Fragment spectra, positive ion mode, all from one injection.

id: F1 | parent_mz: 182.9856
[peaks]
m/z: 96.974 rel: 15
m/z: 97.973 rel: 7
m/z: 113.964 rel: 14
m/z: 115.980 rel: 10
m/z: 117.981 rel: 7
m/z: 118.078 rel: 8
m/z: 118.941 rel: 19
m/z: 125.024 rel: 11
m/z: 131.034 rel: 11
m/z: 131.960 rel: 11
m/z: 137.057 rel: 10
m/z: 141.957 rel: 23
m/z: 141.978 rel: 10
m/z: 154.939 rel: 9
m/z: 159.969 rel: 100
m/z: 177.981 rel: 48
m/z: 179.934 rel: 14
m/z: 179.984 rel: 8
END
Reads as inorganic or metal-containing ion. Retention time: 129 s.

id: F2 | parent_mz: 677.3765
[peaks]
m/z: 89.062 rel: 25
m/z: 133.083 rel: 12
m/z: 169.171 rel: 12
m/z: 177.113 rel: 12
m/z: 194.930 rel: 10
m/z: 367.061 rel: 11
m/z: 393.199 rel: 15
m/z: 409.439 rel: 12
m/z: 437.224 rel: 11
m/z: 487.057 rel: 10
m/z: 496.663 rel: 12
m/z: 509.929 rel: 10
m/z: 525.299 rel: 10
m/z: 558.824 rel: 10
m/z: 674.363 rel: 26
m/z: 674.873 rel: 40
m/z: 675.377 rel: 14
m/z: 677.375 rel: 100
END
Unknown. Retention time: 133 s.

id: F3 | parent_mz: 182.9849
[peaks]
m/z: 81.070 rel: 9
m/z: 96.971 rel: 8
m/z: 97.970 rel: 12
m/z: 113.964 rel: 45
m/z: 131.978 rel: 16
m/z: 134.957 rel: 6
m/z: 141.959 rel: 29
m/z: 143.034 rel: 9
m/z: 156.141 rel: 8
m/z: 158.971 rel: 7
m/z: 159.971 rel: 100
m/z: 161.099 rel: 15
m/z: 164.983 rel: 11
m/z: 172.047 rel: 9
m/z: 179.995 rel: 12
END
Reads as inorganic or metal-containing ion. Retention time: 136 s.

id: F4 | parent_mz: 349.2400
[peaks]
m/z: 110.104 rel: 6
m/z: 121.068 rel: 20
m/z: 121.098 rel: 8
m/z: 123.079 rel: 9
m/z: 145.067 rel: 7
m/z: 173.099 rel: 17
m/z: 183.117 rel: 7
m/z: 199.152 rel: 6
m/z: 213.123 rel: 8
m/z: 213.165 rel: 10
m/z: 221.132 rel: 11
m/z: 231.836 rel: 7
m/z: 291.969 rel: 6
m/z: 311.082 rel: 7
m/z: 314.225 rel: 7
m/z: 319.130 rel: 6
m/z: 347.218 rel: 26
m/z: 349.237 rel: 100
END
Best ion formula, uncertain: C21H33O4+. This scan alone may not settle the call. Retention time: 145 s.

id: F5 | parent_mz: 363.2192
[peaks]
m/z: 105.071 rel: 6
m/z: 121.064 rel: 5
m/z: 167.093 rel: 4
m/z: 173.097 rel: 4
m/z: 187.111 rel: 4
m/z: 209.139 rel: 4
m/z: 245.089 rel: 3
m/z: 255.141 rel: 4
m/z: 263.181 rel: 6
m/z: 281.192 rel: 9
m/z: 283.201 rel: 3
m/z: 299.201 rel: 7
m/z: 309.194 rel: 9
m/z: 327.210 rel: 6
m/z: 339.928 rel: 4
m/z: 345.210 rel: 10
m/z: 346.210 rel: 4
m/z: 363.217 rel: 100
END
Composition C21H31O5+; not identified further. This scan alone may not settle the call. Retention time: 151 s.

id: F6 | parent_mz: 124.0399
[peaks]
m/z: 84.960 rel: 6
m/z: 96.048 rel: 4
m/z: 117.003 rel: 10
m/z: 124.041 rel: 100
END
Best ion formula, uncertain: C6H6NO2+. Retention time: 153 s.

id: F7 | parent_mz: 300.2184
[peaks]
m/z: 81.071 rel: 3 annotation: C6H9+
m/z: 100.078 rel: 3
m/z: 128.033 rel: 3
m/z: 128.072 rel: 51 annotation: C6H10NO2+
m/z: 142.088 rel: 23
m/z: 181.941 rel: 3
m/z: 183.116 rel: 2 annotation: C14H15+
m/z: 188.093 rel: 34 annotation: C8H14NO4+
m/z: 189.090 rel: 5
m/z: 191.019 rel: 2
m/z: 213.092 rel: 3
m/z: 220.962 rel: 3
m/z: 254.212 rel: 4 annotation: C15H28NO2+ loss of CH2O2
m/z: 255.209 rel: 2
m/z: 259.933 rel: 3
m/z: 274.007 rel: 3
m/z: 281.039 rel: 3
m/z: 300.219 rel: 100 annotation: C16H30NO4+ (precursor)
END
Likely formula C16H29NO4 ([M+H]+, ion C16H30NO4+). This scan alone may not settle the call. Retention time: 154 s.

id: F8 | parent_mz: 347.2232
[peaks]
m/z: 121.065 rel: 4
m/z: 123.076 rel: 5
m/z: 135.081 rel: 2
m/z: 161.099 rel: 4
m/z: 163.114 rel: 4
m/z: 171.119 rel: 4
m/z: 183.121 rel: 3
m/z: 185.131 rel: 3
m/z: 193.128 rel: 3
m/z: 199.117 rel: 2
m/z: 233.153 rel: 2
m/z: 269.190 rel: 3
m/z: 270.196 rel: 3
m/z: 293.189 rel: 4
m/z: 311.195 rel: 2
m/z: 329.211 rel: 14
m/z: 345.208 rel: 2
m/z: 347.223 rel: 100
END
Composition C21H31O4+; not identified further. Retention time: 157 s.

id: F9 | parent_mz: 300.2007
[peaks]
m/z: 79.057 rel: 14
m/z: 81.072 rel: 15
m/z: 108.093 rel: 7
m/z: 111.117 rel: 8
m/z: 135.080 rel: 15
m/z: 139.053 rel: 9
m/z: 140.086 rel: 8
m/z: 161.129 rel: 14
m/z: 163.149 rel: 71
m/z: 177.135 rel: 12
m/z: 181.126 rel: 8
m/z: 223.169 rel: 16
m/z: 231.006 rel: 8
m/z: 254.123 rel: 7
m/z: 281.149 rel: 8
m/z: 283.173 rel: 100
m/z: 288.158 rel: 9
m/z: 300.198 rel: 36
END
Ranked ion formulas (unconfirmed): C16H30NO2S+ 0.15. Losses from the precursor: NH3 to 283.173. Retention time: 169 s.

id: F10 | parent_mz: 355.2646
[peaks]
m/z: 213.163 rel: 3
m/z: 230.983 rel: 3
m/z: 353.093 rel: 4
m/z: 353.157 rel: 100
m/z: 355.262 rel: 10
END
Best ion formula, uncertain: C24H35O2+. Another ion of the same compound would help confirm this. Some main peaks are unassigned, so the spectrum may be mixed. Retention time: 176 s.

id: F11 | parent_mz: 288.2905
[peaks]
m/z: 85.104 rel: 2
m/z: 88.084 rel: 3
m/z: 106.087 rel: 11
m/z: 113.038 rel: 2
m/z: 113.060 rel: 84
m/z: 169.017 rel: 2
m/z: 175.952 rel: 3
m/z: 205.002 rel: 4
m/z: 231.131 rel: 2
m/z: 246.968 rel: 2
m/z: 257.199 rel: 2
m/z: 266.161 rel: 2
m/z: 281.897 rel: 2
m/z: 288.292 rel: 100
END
Composition C17H38NO2+; not identified further. This scan alone may not settle the call. Retention time: 177 s.

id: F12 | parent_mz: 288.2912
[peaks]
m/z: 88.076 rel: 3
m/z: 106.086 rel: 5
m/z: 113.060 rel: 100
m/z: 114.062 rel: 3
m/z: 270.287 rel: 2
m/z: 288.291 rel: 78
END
Composition C17H38NO2+; not identified further. Retention time: 178 s.

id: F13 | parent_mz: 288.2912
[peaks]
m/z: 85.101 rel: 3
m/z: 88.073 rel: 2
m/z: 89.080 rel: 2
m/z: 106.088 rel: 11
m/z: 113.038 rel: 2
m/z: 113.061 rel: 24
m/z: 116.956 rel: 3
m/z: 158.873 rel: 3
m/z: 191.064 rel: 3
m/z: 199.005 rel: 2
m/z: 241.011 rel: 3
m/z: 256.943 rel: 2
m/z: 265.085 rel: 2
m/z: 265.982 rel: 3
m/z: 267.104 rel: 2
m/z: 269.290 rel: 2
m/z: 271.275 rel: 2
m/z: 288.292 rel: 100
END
Best ion formula, uncertain: C17H38NO2+. Retention time: 180 s.

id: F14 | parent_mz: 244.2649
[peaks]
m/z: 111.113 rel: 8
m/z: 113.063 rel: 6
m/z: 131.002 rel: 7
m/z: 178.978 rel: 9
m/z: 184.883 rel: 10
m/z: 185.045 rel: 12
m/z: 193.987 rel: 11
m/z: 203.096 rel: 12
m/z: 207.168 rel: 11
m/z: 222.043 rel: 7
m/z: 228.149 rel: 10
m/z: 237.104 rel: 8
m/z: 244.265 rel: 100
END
Best ion formula, uncertain: C15H34NO+. This scan alone may not settle the call. Retention time: 180 s.

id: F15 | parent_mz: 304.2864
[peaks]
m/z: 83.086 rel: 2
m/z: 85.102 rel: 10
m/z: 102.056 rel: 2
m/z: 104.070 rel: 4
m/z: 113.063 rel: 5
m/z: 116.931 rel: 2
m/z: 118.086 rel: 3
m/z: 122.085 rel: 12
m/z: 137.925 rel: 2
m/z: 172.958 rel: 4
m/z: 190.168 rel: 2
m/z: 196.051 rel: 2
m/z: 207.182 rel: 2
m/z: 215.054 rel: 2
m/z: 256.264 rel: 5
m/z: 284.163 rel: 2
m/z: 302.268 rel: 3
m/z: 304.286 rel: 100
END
Best ion formula, uncertain: C17H38NO3+. This scan alone may not settle the call. Retention time: 181 s.

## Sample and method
Organism or sample type: Mus musculus
Mass spectrometer: Bruker impact HD (Q-TOF)
Preparation in this study: Untargeted LC-MS/MS on a Bruker impact HD Q-TOF of extracts from maternal and fetal tissues, serum, urine, feces and cecal content.
Material: serum
Time: embryonic day 17.5
Data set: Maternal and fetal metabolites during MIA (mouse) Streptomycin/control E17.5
